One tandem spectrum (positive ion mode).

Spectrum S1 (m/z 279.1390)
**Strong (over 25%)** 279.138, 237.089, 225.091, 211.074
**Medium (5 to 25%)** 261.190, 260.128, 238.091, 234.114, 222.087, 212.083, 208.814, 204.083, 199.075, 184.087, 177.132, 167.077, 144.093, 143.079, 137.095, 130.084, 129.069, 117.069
Best ion formula, uncertain: C19H19O2+. This scan alone may not settle the call. Observed at 3.3 min.
